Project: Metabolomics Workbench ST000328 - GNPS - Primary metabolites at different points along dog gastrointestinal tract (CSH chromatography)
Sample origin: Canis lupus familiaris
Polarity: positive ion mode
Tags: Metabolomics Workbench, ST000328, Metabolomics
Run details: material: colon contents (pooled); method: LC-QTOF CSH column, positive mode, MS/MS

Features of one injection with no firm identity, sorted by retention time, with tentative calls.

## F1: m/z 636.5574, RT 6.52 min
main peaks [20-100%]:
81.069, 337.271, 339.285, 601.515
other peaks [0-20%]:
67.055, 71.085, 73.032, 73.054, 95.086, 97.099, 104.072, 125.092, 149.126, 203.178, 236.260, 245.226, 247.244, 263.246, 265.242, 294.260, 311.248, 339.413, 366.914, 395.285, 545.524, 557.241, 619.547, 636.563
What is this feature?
Ion formula C39H74NO5+; adduct and structure open. Likely class: Glycerolipids. Confidence 1.00.
Peak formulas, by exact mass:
  601.515 = C39H69O4+ (H2O + NH3 lost)
  545.524 = C37H69O2+ (C2H5NO3 lost)
  337.271 = C21H37O3+
  245.226 = C18H29+
  95.086 = C7H11+
  81.069 = C6H9+
  71.085 = C5H11+
  67.055 = C5H7+

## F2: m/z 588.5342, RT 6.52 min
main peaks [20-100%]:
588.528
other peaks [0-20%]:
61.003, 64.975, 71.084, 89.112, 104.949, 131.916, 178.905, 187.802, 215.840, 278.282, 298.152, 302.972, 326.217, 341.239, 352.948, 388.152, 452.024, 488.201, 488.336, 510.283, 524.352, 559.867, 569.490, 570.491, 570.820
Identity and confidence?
Best ion formula, uncertain: C36H71NNaO3+. This ion alone may not settle the call.

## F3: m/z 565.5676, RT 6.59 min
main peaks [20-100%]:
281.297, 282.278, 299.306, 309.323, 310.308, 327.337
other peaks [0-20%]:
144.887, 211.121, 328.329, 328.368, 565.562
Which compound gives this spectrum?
[M+H]+ of C36H72N2O2; probably N-[2-(hexadecanoylamino)ethyl]octadecanamide, CCCCCCCCCCCCCCCCCC(=O)NCCNC(=O)CCCCCCCCCCCCCCC or a near isomer. Confidence 0.72.
Chance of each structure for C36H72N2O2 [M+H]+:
  N-[2-(hexadecanoylamino)ethyl]octadecanamide, CCCCCCCCCCCCCCCCCC(=O)NCCNC(=O)CCCCCCCCCCCCCCC (0.72)
  other (0.28)
Peak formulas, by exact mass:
  565.562 = C36H73N2O2+ (precursor)
  327.337 = C20H43N2O+
  310.308 = C20H40NO+
  299.306 = C18H39N2O+
  282.278 = C18H36NO+
